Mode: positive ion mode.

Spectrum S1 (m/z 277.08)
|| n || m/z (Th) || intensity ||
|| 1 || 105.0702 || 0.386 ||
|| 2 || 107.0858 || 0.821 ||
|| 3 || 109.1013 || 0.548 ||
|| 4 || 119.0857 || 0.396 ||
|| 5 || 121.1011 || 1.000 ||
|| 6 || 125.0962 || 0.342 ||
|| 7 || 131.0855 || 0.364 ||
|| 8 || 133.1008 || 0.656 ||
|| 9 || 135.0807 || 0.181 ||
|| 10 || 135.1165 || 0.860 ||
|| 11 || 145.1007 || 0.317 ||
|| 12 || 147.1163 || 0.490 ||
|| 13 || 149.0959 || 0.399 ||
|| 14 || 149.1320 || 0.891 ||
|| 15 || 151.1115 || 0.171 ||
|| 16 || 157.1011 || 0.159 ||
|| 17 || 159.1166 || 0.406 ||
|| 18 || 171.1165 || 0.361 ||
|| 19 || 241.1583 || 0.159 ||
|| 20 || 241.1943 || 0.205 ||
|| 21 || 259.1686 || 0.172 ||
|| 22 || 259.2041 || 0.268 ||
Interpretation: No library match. Formula: undetermined. By mass alone: 125.0962 C8H13O+. Observed at 3.5 min.

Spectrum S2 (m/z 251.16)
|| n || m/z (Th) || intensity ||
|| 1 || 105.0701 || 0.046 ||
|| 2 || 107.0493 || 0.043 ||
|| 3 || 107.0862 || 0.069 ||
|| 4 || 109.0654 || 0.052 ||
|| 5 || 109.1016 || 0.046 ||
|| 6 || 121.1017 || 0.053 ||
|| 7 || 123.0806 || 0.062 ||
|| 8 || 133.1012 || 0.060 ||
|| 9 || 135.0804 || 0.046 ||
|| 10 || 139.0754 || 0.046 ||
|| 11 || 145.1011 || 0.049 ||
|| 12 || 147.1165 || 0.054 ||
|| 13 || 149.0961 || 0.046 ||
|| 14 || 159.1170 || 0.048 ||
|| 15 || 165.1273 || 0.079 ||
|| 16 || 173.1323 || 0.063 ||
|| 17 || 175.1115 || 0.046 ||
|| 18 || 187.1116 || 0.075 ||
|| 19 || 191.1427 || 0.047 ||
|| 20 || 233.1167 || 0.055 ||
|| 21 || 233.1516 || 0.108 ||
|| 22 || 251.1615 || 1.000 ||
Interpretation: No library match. Formula: undetermined. By mass alone: 121.1017 C9H13+, 109.1016 C8H13+. Observed at 3.4 min.

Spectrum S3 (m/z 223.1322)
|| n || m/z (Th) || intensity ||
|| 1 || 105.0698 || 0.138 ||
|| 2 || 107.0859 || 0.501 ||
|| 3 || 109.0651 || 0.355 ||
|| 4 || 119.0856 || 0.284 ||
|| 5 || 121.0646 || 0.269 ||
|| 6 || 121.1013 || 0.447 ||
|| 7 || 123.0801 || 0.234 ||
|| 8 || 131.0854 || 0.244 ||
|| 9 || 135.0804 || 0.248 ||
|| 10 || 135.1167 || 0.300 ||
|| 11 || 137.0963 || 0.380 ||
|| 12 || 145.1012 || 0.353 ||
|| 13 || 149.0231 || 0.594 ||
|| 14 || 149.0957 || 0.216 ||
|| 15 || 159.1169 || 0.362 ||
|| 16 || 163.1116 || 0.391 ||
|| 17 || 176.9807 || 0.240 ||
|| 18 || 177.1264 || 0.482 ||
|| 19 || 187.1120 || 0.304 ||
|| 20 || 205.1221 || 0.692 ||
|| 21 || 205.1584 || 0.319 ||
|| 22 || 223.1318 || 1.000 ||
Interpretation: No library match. Formula: undetermined. By mass alone: 163.1116 C11H15O+, 159.1169 C12H15+, 149.0957 C10H13O+, 145.1012 C11H13+, 137.0963 C9H13O+, 135.1167 C10H15+, 135.0804 C9H11O+, 131.0854 C10H11+, 123.0801 C8H11O+, 121.1013 C9H13+, 121.0646 C8H9O+, 119.0856 C9H11+, 109.0651 C7H9O+, 107.0859 C8H11+, 105.0698 C8H9+. Observed at 3.4 min.

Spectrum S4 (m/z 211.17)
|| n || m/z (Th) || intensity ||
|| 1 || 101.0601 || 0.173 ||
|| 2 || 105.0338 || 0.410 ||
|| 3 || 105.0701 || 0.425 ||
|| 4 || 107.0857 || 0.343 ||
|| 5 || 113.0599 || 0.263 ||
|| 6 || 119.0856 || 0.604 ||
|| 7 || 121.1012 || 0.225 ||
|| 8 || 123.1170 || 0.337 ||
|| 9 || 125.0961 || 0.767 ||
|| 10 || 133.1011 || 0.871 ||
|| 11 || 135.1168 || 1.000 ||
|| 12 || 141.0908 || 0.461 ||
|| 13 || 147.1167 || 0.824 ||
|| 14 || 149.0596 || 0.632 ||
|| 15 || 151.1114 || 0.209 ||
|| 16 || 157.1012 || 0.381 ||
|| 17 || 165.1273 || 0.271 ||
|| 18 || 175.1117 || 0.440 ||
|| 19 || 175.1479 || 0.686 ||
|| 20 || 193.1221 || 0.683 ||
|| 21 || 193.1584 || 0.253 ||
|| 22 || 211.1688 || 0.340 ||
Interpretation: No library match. Formula: undetermined. By mass alone: 165.1273 C11H17O+, 151.1114 C10H15O+, 141.0908 C8H13O2+, 135.1168 C10H15+, 125.0961 C8H13O+, 123.1170 C9H15+, 121.1012 C9H13+, 113.0599 C6H9O2+, 107.0857 C8H11+, 101.0601 C5H9O2+. Observed at 3.4 min.

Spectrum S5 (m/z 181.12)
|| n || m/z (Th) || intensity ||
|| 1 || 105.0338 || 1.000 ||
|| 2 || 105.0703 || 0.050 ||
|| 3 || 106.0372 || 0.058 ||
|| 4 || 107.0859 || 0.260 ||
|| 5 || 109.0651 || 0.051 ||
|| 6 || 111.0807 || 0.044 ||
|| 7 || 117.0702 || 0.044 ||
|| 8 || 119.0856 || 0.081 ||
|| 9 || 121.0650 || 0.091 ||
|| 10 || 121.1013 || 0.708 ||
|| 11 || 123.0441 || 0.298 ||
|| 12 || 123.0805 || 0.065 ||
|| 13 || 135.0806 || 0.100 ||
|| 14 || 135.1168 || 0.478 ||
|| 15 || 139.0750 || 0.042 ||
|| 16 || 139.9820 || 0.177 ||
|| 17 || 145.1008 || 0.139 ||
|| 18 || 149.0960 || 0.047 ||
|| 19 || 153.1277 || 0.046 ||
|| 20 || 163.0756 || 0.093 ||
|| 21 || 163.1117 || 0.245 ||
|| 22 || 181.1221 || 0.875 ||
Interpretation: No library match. Formula: undetermined. By mass alone: 135.0806 C9H11O+, 123.0805 C8H11O+, 121.0650 C8H9O+, 109.0651 C7H9O+, 107.0859 C8H11+. Observed at 3.4 min.

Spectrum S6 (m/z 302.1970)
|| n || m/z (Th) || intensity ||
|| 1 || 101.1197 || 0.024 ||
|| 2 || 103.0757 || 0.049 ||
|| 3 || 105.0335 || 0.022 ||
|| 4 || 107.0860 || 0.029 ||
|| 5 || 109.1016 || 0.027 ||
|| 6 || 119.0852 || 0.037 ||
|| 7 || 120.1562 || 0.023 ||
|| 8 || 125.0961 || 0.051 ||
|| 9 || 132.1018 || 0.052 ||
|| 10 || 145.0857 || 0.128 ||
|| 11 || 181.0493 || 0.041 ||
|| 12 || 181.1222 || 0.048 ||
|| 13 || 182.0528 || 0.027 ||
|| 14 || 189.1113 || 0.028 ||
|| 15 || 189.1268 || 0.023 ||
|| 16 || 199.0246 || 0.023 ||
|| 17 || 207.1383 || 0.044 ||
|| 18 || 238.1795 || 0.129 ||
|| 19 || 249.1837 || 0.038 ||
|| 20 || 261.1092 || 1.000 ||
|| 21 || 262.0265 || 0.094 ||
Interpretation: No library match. Formula: undetermined. By mass alone: 145.0857 C7H13O3+, 132.1018 C6H14NO2+, 125.0961 C8H13O+. Observed at 3.4 min.

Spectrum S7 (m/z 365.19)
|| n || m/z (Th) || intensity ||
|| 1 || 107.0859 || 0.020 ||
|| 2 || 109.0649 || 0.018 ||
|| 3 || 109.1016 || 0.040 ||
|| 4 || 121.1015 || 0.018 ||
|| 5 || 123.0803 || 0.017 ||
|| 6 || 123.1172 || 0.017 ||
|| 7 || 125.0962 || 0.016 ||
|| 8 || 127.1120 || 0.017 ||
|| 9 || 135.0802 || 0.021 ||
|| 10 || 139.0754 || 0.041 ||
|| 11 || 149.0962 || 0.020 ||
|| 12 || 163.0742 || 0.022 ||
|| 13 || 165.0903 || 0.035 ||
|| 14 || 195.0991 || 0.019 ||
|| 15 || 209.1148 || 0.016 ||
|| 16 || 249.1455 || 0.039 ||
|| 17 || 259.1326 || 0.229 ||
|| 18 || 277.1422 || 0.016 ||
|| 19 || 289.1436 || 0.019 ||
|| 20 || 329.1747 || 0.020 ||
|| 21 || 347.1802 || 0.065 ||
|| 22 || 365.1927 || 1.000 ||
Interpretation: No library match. Formula: undetermined. By mass alone: 149.0962 C10H13O+, 135.0802 C9H11O+, 127.1120 C8H15O+, 125.0962 C8H13O+, 123.1172 C9H15+, 123.0803 C8H11O+, 121.1015 C9H13+, 109.1016 C8H13+, 109.0649 C7H9O+, 107.0859 C8H11+. Observed at 3.4 min.

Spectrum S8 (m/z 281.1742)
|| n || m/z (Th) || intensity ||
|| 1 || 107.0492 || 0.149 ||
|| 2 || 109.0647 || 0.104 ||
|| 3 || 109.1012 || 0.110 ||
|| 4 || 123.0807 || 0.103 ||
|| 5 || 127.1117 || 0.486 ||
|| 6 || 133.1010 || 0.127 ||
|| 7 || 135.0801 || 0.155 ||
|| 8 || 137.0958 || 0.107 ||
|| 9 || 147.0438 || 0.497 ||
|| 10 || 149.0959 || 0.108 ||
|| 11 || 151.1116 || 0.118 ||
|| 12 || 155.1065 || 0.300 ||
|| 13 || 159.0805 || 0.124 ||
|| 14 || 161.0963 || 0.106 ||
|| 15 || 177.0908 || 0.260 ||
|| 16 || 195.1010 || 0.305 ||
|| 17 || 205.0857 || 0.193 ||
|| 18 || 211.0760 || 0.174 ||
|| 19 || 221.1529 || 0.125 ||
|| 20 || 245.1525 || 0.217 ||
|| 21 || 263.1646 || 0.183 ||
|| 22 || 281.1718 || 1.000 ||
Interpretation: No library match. Formula: undetermined. By mass alone: 155.1065 C9H15O2+, 151.1116 C10H15O+, 149.0959 C10H13O+, 137.0958 C9H13O+, 135.0801 C9H11O+, 133.1010 C10H13+, 127.1117 C8H15O+, 123.0807 C8H11O+, 109.1012 C8H13+, 109.0647 C7H9O+, 107.0492 C7H7O+. Observed at 3.2 min.

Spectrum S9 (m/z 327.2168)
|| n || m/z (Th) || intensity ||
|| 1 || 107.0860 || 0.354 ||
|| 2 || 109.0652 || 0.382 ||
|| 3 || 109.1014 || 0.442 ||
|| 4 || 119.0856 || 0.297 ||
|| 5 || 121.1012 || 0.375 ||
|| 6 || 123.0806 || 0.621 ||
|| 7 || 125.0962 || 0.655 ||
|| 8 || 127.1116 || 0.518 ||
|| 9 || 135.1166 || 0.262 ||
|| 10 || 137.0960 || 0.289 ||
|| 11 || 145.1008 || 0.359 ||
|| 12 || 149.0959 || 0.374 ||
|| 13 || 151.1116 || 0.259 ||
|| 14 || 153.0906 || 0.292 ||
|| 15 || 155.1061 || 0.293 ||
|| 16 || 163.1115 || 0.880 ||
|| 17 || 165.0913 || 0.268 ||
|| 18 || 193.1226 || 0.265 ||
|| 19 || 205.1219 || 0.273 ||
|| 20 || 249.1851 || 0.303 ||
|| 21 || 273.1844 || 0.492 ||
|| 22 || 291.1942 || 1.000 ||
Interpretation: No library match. Formula: undetermined. By mass alone: 165.0913 C10H13O2+, 163.1115 C11H15O+, 151.1116 C10H15O+, 149.0959 C10H13O+, 137.0960 C9H13O+, 135.1166 C10H15+, 127.1116 C8H15O+, 125.0962 C8H13O+, 123.0806 C8H11O+, 121.1012 C9H13+, 119.0856 C9H11+, 109.1014 C8H13+, 109.0652 C7H9O+, 107.0860 C8H11+. Observed at 3.4 min.

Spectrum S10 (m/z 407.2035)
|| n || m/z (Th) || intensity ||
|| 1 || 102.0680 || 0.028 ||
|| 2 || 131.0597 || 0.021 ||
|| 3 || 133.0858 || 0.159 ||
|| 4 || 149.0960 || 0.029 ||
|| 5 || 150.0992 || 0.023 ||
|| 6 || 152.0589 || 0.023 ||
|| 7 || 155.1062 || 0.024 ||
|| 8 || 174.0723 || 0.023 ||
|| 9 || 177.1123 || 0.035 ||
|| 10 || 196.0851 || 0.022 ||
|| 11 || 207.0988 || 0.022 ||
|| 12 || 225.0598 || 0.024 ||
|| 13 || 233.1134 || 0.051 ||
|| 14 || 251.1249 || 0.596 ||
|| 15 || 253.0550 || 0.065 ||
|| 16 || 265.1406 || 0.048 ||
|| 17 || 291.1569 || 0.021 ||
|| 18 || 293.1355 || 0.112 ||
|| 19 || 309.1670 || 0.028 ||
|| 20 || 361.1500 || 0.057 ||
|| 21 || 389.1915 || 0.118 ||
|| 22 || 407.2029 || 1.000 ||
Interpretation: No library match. Formula: undetermined. By mass alone: 133.0858 C6H13O3+. Often a marker: 133.0858 (polyethylene glycol unit); isomers are possible. Observed at 3.3 min.

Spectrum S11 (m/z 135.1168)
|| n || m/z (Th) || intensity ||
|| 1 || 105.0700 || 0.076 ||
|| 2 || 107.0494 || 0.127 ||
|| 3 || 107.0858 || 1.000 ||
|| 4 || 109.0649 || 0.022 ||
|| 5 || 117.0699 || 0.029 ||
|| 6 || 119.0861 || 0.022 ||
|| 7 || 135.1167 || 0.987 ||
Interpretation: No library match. Formula: undetermined. By mass alone: 107.0858 C8H11+, 105.0700 C8H9+. Observed at 3.3 min.

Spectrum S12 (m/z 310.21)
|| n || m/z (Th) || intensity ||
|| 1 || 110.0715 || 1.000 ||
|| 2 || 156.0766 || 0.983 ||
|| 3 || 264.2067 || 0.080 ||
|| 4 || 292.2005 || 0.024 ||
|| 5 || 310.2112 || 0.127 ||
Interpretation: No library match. Formula: undetermined. By mass alone: 110.0715 C5H8N3+. Often a marker: 110.0715 (histidine immonium); isomers are possible. Observed at 3.4 min.

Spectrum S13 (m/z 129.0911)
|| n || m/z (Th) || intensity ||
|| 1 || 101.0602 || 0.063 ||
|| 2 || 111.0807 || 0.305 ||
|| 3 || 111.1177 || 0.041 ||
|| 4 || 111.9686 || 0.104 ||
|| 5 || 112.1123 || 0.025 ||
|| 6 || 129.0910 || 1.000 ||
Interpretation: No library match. Formula: undetermined. By mass alone: 111.0807 C7H11O+, 101.0602 C5H9O2+. Observed at 3.4 min.

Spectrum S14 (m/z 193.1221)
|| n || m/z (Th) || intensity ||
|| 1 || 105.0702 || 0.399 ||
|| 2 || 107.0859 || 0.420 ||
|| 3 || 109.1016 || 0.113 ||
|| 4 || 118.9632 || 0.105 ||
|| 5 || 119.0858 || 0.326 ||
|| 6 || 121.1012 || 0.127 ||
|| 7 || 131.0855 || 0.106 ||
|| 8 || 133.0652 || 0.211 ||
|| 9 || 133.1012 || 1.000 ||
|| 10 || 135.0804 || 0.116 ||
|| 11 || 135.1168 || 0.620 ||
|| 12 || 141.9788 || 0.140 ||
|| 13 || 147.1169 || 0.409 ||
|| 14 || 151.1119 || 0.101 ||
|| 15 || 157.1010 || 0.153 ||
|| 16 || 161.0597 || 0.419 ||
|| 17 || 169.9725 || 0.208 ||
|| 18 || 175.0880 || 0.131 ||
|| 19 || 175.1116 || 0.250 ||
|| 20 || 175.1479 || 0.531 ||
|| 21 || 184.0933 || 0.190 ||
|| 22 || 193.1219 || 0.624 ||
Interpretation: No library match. Formula: undetermined. By mass alone: 151.1119 C10H15O+, 147.1169 C11H15+, 135.1168 C10H15+, 135.0804 C9H11O+, 133.1012 C10H13+, 131.0855 C10H11+, 121.1012 C9H13+, 119.0858 C9H11+, 109.1016 C8H13+, 107.0859 C8H11+, 105.0702 C8H9+. Observed at 3.3 min.

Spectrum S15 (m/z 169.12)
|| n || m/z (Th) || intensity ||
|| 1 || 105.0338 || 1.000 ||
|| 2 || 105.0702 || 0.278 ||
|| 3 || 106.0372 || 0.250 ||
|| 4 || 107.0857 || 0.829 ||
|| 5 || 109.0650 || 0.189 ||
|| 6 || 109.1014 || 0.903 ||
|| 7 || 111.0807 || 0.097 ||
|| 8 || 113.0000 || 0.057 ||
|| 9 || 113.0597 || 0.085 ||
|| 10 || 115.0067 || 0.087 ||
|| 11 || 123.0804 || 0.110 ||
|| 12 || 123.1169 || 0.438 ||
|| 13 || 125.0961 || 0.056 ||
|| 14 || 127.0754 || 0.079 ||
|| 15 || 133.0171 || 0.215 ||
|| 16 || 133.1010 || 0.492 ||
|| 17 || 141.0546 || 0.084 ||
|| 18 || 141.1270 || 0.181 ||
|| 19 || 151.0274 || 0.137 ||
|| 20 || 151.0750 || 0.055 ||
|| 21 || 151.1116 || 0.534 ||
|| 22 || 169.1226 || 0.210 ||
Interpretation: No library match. Formula: undetermined. By mass alone: 141.1270 C9H17O+, 125.0961 C8H13O+, 123.0804 C8H11O+, 111.0807 C7H11O+, 109.0650 C7H9O+. Observed at 3.4 min.

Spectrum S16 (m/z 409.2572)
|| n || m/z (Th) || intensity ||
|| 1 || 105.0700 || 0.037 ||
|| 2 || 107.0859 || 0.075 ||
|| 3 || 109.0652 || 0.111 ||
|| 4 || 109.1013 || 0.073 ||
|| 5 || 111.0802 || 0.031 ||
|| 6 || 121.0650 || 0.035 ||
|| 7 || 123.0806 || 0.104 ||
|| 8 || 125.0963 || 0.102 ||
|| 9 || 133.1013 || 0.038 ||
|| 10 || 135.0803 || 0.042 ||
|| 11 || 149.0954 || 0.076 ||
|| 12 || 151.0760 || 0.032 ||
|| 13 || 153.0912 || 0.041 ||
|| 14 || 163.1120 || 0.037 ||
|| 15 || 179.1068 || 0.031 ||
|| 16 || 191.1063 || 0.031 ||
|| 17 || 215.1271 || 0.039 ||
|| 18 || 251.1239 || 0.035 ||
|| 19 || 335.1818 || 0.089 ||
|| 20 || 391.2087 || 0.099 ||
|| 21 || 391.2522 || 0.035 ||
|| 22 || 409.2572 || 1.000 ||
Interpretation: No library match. Formula: undetermined. By mass alone: 163.1120 C11H15O+, 153.0912 C9H13O2+, 135.0803 C9H11O+, 133.1013 C10H13+, 125.0963 C8H13O+, 123.0806 C8H11O+, 121.0650 C8H9O+, 111.0802 C7H11O+, 109.1013 C8H13+, 109.0652 C7H9O+, 107.0859 C8H11+, 105.0700 C8H9+. Observed at 3.3 min.

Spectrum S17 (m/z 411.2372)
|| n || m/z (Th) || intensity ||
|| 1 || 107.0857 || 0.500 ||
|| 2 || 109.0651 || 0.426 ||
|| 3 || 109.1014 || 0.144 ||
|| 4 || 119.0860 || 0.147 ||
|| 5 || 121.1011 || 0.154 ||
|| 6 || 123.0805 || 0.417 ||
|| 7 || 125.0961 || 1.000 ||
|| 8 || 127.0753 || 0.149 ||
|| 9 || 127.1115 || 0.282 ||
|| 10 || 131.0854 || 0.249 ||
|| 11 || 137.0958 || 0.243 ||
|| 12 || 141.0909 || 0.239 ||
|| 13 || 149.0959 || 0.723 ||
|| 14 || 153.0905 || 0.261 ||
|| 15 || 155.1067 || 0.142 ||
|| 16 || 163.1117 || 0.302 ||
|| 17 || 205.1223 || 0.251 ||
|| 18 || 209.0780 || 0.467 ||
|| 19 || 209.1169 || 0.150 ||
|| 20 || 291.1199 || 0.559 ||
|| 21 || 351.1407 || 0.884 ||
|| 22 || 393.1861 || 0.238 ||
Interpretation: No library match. Formula: undetermined. By mass alone: 163.1117 C11H15O+, 155.1067 C9H15O2+, 149.0959 C10H13O+, 141.0909 C8H13O2+, 137.0958 C9H13O+, 131.0854 C10H11+, 127.1115 C8H15O+, 127.0753 C7H11O2+, 125.0961 C8H13O+, 123.0805 C8H11O+, 121.1011 C9H13+, 119.0860 C9H11+, 109.1014 C8H13+, 109.0651 C7H9O+, 107.0857 C8H11+. Observed at 3.3 min.

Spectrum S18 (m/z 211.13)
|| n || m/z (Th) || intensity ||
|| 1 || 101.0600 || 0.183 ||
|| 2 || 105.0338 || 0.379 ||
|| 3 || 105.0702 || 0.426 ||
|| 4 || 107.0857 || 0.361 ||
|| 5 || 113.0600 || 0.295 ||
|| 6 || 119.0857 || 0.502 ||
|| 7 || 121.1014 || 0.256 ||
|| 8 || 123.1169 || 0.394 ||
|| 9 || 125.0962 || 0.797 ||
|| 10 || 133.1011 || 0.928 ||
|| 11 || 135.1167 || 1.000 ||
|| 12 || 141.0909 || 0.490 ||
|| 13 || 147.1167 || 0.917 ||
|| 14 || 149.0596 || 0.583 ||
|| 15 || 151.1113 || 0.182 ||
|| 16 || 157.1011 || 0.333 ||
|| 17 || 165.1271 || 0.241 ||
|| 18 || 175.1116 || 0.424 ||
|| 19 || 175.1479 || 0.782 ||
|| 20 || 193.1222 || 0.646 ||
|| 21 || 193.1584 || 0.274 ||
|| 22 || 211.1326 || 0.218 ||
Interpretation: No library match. Formula: undetermined. By mass alone: 141.0909 C8H13O2+, 101.0600 C5H9O2+. Observed at 3.4 min.

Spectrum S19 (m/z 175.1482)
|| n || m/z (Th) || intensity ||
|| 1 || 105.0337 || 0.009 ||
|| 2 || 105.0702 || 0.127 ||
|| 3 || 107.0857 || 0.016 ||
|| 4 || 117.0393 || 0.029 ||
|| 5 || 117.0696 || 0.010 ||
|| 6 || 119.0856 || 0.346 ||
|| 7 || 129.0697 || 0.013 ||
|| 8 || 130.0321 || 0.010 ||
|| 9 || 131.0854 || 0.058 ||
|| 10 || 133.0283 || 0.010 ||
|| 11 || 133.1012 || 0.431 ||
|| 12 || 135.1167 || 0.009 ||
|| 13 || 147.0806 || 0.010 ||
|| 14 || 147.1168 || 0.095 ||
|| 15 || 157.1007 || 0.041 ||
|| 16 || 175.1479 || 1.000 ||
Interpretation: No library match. Formula: undetermined. By mass alone: 147.1168 C11H15+, 133.1012 C10H13+, 131.0854 C10H11+, 119.0856 C9H11+, 105.0702 C8H9+. Observed at 3.4 min.

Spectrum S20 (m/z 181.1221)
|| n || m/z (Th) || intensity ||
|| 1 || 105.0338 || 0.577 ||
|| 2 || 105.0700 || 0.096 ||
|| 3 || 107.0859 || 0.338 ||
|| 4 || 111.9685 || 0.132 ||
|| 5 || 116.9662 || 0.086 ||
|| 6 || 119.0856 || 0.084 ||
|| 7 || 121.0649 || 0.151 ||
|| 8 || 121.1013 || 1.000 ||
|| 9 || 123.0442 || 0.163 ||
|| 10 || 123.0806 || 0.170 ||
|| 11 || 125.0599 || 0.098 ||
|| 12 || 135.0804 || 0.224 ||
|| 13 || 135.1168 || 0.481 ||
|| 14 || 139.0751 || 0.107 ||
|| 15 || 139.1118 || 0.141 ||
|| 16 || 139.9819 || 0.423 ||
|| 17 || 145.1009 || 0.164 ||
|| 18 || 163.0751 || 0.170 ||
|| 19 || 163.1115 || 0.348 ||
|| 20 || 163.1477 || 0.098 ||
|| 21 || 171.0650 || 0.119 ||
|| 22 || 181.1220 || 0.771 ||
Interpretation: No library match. Formula: undetermined. By mass alone: 163.1115 C11H15O+, 139.1118 C9H15O+, 135.1168 C10H15+, 135.0804 C9H11O+, 125.0599 C7H9O2+, 123.0806 C8H11O+, 123.0442 C7H7O2+, 121.1013 C9H13+, 121.0649 C8H9O+, 119.0856 C9H11+, 107.0859 C8H11+, 105.0700 C8H9+. Observed at 3.3 min.

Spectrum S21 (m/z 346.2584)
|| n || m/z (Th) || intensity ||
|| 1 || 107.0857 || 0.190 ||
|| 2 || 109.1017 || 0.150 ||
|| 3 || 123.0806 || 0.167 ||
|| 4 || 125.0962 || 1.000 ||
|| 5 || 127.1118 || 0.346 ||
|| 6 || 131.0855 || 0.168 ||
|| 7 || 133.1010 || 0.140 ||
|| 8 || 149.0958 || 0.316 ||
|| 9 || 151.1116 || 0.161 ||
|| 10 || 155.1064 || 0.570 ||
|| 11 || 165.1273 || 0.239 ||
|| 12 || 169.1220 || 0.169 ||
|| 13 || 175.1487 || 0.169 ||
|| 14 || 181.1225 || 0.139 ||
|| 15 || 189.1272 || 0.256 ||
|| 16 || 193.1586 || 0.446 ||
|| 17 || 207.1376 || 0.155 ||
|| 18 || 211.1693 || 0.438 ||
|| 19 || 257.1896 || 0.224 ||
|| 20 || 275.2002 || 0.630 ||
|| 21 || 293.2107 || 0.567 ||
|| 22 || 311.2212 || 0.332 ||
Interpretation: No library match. Formula: undetermined. By mass alone: 169.1220 C10H17O2+, 155.1064 C9H15O2+, 133.1010 C10H13+, 131.0855 C10H11+, 127.1118 C8H15O+, 125.0962 C8H13O+, 123.0806 C8H11O+, 109.1017 C8H13+, 107.0857 C8H11+. Observed at 3.4 min.

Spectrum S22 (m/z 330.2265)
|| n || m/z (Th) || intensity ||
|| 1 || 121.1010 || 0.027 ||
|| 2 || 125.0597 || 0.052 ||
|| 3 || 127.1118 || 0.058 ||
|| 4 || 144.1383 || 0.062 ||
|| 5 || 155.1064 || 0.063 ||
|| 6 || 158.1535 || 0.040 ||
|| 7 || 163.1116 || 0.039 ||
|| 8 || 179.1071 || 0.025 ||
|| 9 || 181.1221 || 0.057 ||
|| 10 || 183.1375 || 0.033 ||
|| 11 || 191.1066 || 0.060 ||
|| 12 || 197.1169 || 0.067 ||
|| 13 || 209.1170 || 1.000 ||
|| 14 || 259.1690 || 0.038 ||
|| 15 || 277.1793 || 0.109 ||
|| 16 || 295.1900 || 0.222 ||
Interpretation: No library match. Formula: undetermined. By mass alone: 155.1064 C9H15O2+, 144.1383 C8H18NO+, 127.1118 C8H15O+, 125.0597 C7H9O2+. Observed at 3.4 min.

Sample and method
The study covers: Homo sapiens, Felis catus
Acquired on: qExactive
Study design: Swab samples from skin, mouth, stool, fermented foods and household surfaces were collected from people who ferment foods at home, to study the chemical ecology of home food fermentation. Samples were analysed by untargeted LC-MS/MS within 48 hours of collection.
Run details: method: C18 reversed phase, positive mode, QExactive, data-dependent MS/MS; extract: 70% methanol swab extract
Data set: Fermentation Festival Samples GNPS
Tags: Fermentation
Accession: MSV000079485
